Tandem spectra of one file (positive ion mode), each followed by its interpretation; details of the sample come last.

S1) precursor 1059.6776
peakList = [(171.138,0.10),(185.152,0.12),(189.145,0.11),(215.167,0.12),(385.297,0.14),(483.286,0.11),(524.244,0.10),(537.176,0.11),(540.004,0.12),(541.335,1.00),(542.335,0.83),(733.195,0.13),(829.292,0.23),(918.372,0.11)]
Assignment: The ion is C54H100NaO18+. This ion alone may not settle the call. Some main peaks are unassigned, so the spectrum may be mixed. Observed at 7.8 min.

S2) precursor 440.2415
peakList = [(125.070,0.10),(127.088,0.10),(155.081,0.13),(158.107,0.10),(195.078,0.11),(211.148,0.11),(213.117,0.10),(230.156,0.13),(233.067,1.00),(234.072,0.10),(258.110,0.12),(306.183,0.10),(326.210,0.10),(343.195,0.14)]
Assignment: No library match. No formula scored well. Fragments with one fitting formula: 127.088 C6H11N2O+. Observed at 2.7 min.

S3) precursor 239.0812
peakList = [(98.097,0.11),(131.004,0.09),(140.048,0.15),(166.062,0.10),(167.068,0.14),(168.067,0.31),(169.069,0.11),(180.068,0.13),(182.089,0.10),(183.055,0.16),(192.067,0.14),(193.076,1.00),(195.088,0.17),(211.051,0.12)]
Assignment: Ion C14H11N2O2+, likely [M+H]+ of C14H10N2O2; structure open. Observed at 2.9 min.

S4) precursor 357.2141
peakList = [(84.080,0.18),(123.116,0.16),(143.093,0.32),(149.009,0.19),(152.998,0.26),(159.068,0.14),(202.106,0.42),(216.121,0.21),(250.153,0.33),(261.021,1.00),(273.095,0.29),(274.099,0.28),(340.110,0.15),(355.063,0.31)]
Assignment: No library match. No formula scored well. Fragments with one fitting formula: 84.080 C5H10N+. Possible markers: 84.080 (lysine or pipecolate immonium). Observed at 3.7 min.

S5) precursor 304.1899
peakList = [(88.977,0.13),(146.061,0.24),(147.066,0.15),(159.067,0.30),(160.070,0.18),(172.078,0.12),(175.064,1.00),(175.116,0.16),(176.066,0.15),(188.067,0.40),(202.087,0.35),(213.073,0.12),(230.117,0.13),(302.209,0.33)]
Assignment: The ion is C18H26NO3+. Observed at 6.7 min.

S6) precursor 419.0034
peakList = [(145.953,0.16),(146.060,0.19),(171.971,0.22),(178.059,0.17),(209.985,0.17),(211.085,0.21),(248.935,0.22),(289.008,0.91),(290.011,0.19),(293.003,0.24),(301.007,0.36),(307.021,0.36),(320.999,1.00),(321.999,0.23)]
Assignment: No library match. No formula scored well. Observed at 6.0 min.

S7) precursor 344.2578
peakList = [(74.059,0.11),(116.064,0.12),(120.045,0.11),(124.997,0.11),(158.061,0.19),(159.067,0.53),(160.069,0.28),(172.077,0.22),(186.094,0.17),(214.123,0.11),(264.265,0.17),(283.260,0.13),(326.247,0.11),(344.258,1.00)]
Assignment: Peaks explained: 214.123 C14H16NO+, 158.061 C10H8NO+. Tentative composition C22H34NO2+. Observed at 7.8 min.

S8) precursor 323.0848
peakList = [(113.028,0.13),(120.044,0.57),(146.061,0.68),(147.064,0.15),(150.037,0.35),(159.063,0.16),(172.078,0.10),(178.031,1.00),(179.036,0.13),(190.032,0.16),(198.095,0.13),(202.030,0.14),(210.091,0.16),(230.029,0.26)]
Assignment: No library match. No formula scored well. Observed at 7.1 min.

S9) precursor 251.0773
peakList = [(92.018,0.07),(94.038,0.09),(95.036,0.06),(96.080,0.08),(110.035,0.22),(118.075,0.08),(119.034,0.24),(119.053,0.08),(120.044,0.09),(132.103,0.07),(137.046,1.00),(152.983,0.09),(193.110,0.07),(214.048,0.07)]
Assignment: Peaks explained: 137.046 C5H5N4O+, 120.044 C7H6NO+, 110.035 C4H4N3O+. Tentative composition C10H11N4O4+. Observed at 1.1 min.
Chance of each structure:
Inosine, O=c1nc[nH]c2c1ncn2C1OC(CO)C(O)C1O as [M+H-H2O]+, p=30%
O=c1[nH]cnc2c1ncn2C1OC(CO)C2OC21 as [M+H]+, p=7%
something else, p=63%

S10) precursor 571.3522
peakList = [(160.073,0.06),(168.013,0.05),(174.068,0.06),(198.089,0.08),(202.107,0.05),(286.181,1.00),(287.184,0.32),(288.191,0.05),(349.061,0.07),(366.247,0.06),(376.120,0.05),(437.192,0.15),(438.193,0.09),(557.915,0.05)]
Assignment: Tentative composition C36H47N2O4+. This ion alone may not settle the call. Observed at 6.1 min.

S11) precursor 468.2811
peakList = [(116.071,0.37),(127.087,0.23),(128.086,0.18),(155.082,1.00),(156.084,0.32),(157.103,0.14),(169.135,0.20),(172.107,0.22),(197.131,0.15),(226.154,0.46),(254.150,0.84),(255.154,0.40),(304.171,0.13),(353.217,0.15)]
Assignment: Tentative composition C22H38N5O6+. Observed at 3.2 min.

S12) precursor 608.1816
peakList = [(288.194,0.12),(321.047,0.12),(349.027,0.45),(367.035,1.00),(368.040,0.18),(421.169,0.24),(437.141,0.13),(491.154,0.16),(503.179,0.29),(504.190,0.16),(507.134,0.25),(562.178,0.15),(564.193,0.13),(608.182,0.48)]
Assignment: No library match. No formula scored well. Precursor loses CO2 to 564.193, CH2O2 to 562.178. Observed at 6.3 min.

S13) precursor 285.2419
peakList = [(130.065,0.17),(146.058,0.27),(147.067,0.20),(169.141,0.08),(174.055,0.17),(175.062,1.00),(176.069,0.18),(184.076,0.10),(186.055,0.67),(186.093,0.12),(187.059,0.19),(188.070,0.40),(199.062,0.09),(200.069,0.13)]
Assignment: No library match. No formula scored well. Observed at 7.6 min.

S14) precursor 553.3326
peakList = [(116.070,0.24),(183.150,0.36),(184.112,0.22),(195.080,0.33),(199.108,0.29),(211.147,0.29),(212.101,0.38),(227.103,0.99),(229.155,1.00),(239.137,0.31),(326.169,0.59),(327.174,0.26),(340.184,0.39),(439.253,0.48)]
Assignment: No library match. No formula scored well. Fragments with one fitting formula: 116.070 C5H10NO2+. Observed at 3.4 min.

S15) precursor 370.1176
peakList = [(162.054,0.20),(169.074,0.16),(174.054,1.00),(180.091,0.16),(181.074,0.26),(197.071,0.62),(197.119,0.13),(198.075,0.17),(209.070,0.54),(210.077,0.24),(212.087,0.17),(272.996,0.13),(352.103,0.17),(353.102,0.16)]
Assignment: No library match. No formula scored well. Observed at 5.2 min.

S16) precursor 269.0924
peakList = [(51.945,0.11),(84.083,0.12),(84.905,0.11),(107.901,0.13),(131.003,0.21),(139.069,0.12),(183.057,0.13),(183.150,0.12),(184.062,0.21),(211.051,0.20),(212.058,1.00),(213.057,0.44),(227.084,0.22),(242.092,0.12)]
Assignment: Ion C15H13N2O3+, likely [M+H]+ of C15H12N2O3; structure open. Some main peaks are unassigned, so the spectrum may be mixed. Observed at 2.9 min.

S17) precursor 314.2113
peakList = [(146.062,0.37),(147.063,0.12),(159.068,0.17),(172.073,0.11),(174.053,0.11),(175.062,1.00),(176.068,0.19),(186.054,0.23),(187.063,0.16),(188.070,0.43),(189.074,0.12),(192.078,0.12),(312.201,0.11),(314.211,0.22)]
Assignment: Ion C20H28NO2+, likely [M+H]+ of C20H27NO2; structure open. Likely class: Quinolines and derivatives. Observed at 7.2 min.
Chance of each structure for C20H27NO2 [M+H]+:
1-hydroxy-2-[(Z)-undec-4-enyl]quinolin-4-one, CCCCCCC=CCCCc1cc(=O)c2ccccc2n1O, p=7%
1-methoxy-3-methyl-2-[(E)-non-2-enyl]quinolin-4-one, CCCCCCC=CCc1c(C)c(=O)c2ccccc2n1OC, p=4%
something else, p=89%

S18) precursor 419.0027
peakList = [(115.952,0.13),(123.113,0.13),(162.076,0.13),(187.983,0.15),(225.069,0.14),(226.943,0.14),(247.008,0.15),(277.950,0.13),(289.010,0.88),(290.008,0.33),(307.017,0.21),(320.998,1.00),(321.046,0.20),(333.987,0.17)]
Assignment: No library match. No formula scored well. Observed at 6.8 min.

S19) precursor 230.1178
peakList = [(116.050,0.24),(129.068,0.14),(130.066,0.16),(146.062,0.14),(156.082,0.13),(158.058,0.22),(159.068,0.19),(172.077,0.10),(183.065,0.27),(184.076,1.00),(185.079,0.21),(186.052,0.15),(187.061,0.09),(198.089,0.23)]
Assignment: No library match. Tentative formulas, best first: C14H16NO2+ (score 0.90, explains 41%). Precursor loses C2H6O to 184.076. Fragments with one fitting formula: 156.082 C11H10N+, 130.066 C9H8N+, 116.050 C8H6N+. Possible markers: 130.066 (indole methylene). Observed at 4.5 min.

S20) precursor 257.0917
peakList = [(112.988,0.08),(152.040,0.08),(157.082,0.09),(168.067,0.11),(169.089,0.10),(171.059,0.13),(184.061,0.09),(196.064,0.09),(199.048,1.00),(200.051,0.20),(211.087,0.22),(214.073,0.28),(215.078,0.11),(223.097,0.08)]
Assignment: Ion C14H13N2O3+, likely [M+H]+ of C14H12N2O3; structure open. Observed at 2.9 min.

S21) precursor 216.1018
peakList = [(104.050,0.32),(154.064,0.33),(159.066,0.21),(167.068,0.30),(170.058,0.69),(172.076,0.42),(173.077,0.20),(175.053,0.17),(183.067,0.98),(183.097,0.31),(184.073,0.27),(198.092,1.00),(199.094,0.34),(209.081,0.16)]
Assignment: Peaks explained: 198.092 C13H12NO+, 172.076 C11H10NO+, 104.050 C7H6N+. Ion C13H14NO2+, likely [M+H]+ of C13H13NO2; structure open. Some main peaks are unassigned, so the spectrum may be mixed. Observed at 4.0 min.

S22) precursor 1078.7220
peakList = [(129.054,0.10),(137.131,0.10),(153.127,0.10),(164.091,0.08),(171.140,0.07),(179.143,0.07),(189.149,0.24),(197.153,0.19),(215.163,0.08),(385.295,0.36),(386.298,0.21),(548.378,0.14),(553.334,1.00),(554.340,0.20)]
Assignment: The ion is C56H104NO18+. This ion alone may not settle the call. Some main peaks are unassigned, so the spectrum may be mixed. Observed at 7.8 min.

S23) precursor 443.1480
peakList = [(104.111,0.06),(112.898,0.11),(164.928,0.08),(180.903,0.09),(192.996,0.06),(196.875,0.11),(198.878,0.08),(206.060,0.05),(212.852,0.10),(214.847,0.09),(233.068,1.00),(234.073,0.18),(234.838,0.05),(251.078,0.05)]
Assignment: [2M+Na]+ of C13H10N2O, probably Pyocyanin, C[n+]1c2ccccc2nc2c([O-])cccc21. Likely class: Diazanaphthalenes. This ion alone may not settle the call. Observed at 0.3 min.

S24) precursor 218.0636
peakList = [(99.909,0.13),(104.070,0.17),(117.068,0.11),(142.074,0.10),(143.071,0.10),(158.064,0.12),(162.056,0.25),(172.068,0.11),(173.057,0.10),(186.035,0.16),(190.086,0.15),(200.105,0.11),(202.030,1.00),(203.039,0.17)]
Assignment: Tentative composition C12H12NOS+. Observed at 3.9 min.

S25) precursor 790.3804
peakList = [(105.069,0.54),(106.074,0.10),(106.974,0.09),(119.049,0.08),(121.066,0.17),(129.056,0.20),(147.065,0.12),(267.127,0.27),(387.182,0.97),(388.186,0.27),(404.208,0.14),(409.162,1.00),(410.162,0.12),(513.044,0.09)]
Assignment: Tentative composition C44H56NO12+. This ion alone may not settle the call. Observed at 5.6 min.

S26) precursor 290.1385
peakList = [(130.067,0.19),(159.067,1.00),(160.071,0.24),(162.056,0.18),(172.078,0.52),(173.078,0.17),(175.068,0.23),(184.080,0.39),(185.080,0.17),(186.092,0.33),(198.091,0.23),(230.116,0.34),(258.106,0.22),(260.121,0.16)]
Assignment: Fragments: 230.116 C14H16NO2+, 159.067 C7H11O4+. Ion C16H20NO4+, likely [M+H]+ of C16H19NO4; structure open. Some main peaks are unassigned, so the spectrum may be mixed. Observed at 4.3 min.

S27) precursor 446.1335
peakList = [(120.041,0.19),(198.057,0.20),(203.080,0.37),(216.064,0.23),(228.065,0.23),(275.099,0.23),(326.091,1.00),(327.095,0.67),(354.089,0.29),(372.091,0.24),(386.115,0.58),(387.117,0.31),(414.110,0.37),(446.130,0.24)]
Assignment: Tentative composition C24H20N3O6+. A better scan would help confirm this. Observed at 3.8 min.
Chance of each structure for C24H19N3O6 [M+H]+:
COC(=O)C(=O)c1c(C(=O)OC)nc2[nH]n(-c3ccccc3)c(=O)c2c1Cc1ccccc1, p=15%
something else, p=85%

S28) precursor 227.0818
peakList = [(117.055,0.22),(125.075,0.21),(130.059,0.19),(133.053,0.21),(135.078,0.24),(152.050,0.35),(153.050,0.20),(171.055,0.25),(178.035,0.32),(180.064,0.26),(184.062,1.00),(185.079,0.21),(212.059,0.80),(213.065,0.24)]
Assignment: Ion C13H11N2O2+, likely [M+H]+ of C13H10N2O2; structure open. Some main peaks are unassigned, so the spectrum may be mixed. Observed at 4.3 min.

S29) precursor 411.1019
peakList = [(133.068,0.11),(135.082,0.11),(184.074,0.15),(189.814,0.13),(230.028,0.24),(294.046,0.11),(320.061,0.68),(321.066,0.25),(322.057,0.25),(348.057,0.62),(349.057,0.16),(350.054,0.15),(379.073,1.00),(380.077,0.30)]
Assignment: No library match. Tentative formulas, best first: C19H18F3N2O3S+ (score 0.15, explains 85%). Precursor loses CH4O to 379.073. Observed at 6.6 min.

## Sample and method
Source given for the study: Homo sapiens
Acquired on: maXis
Preparation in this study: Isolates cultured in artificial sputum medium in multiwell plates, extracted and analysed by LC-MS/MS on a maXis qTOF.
Medium: artificial sputum medium
Material: culture
Study: CF Strains ASM Media
Tags: Cystic Fibrosis, isolates, pathogen
